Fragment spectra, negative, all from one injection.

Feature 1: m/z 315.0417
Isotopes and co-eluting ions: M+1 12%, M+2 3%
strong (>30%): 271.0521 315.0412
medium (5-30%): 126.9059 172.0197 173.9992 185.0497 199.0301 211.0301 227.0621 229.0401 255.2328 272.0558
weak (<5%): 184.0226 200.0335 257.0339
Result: Precursor loses CO2 to 271.0521, C3H2O3 to 229.0401. Ranked ion formulas (unconfirmed): C10H11N4O6S- (81% of fragment height); C9H17O8P2- (81% of fragment height). Top candidate: [M-H]- of C10H12N4O6S. Under C10H11N4O6S-: peaks explained: 271.0521 C9H11N4O4S-, 257.0339 C8H9N4O4S-, 229.0401 C7H9N4O3S-, 227.0621 C8H11N4O2S-, 185.0497 C6H9N4OS-, 172.0197 C5H6N3O2S-. Eluted at 3.1 min.

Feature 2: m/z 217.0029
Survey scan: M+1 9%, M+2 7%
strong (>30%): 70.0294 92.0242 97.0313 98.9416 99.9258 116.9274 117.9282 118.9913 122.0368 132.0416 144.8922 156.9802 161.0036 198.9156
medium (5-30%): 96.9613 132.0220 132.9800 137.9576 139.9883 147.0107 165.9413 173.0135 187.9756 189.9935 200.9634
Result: Precursor loses C2H4O2 to 156.9802. Eluted at 3.2 min.

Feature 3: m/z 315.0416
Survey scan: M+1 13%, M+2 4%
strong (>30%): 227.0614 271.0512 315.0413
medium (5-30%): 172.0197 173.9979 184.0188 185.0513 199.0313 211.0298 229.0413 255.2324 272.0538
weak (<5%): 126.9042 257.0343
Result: Precursor loses CO2 to 271.0512, C3H2O3 to 229.0413. Ranked ion formulas (unconfirmed): C10H11N4O6S- (77% of fragment height). Top candidate: [M-H]- of C10H12N4O6S. Under C10H11N4O6S-: fragments: 271.0512 C9H11N4O4S-, 257.0343 C8H9N4O4S-, 229.0413 C7H9N4O3S-, 227.0614 C8H11N4O2S-, 184.0188 C6H6N3O2S-, 173.9979 C4H4N3O3S-, 172.0197 C5H6N3O2S-. Eluted at 3.2 min.

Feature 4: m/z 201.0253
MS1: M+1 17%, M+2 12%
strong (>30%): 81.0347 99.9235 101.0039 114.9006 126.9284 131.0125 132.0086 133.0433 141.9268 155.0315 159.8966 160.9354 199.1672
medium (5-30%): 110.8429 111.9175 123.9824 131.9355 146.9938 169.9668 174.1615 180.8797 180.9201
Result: Precursor loses 3 H2O to 146.9938. Eluted at 3.2 min.

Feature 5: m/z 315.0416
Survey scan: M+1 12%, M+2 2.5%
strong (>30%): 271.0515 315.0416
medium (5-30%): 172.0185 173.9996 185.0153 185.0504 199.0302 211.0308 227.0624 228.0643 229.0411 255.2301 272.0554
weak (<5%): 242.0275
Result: Precursor loses CO2 to 271.0515, C3H2O3 to 229.0411. Ranked ion formulas (unconfirmed): C10H11N4O6S- (88% of fragment height). Top candidate: [M-H]- of C10H12N4O6S. Under C10H11N4O6S-: fragments: 271.0515 C9H11N4O4S-, 229.0411 C7H9N4O3S-, 227.0624 C8H11N4O2S-, 211.0308 C7H7N4O2S-, 185.0504 C6H9N4OS-, 172.0185 C5H6N3O2S-. Eluted at 3.2 min.

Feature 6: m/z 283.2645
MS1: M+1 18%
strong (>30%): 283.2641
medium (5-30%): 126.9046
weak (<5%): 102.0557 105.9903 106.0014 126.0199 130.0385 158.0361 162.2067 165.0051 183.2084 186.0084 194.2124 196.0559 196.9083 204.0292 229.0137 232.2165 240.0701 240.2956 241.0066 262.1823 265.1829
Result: No annotation. Eluted at 3.2 min.

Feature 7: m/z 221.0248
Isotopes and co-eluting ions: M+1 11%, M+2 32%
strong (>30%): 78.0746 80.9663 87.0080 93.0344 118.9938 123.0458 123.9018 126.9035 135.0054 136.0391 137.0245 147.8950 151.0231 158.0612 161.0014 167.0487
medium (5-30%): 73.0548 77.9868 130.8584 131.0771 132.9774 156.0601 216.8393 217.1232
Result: Precursor loses C2H4O2 to 161.0014, H3PO4 to 123.0458. Eluted at 3.2 min.

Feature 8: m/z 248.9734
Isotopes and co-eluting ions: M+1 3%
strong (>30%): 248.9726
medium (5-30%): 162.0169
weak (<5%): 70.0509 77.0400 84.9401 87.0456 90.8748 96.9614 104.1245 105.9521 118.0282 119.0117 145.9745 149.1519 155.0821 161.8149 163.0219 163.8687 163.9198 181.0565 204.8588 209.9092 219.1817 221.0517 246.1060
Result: Unknown. Eluted at 3.2 min.

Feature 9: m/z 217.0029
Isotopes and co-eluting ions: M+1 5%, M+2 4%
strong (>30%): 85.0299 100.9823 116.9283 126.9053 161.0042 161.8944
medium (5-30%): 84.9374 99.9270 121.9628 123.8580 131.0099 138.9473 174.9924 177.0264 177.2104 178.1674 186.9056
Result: Precursor loses C2H2O to 174.9924. Eluted at 3.2 min.

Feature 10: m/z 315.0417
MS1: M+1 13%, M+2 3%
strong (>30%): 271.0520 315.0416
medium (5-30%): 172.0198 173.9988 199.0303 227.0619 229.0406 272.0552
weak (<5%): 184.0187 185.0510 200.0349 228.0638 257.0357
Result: Precursor loses CO2 to 271.0520, C3H2O3 to 229.0406. Ranked ion formulas (unconfirmed): C10H11N4O6S- (86% of fragment height). Top candidate: [M-H]- of C10H12N4O6S. Under C10H11N4O6S-: fragment formulas: 271.0520 C9H11N4O4S-, 257.0357 C8H9N4O4S-, 229.0406 C7H9N4O3S-, 227.0619 C8H11N4O2S-, 199.0303 C6H7N4O2S-, 185.0510 C6H9N4OS-, 184.0187 C6H6N3O2S-, 173.9988 C4H4N3O3S-, 172.0198 C5H6N3O2S-. Eluted at 3.2 min.

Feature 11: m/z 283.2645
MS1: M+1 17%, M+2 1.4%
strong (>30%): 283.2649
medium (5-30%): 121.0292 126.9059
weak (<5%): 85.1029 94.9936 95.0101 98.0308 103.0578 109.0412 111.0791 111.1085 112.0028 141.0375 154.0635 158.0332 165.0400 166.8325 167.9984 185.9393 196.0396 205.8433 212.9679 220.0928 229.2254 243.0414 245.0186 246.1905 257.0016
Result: No confident match or formula. Eluted at 3.2 min.

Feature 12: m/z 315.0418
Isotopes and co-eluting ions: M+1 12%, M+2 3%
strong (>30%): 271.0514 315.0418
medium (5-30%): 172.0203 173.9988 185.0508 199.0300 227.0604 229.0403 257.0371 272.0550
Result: Precursor loses CO2 to 271.0514, C3H2O3 to 229.0403. Ranked ion formulas (unconfirmed): C10H11N4O6S- (79% of fragment height). Top candidate: [M-H]- of C10H12N4O6S. Under C10H11N4O6S-: fragment formulas: 271.0514 C9H11N4O4S-, 229.0403 C7H9N4O3S-, 227.0604 C8H11N4O2S-, 185.0508 C6H9N4OS-, 173.9988 C4H4N3O3S-. Eluted at 3.2 min.

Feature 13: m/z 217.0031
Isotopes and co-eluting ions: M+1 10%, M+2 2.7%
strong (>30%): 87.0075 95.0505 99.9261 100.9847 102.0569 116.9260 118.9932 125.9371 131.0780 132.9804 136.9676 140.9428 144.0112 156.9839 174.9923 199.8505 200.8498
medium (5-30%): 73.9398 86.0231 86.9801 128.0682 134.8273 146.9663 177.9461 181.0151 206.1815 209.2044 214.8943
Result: Precursor loses C2H2O to 174.9923. Eluted at 3.2 min.

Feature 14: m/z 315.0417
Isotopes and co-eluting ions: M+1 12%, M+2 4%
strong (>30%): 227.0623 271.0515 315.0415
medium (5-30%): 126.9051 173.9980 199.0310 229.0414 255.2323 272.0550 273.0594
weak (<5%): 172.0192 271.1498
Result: Precursor loses CO2 to 271.0515, C3H2O3 to 229.0414. Ranked ion formulas (unconfirmed): C10H11N4O6S- (74% of fragment height). Top candidate: [M-H]- of C10H12N4O6S. Under C10H11N4O6S-: assigned ions: 271.0515 C9H11N4O4S-, 229.0414 C7H9N4O3S-, 227.0623 C8H11N4O2S-, 173.9980 C4H4N3O3S-, 172.0192 C5H6N3O2S-. Eluted at 3.2 min.

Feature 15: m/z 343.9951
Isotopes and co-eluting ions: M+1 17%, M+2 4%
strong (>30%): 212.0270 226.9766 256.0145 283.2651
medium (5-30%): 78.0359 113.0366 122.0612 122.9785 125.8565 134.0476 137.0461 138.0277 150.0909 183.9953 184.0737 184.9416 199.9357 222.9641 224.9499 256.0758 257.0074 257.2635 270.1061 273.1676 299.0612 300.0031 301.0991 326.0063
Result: Precursor loses CO2 to 300.0031. Eluted at 3.3 min.
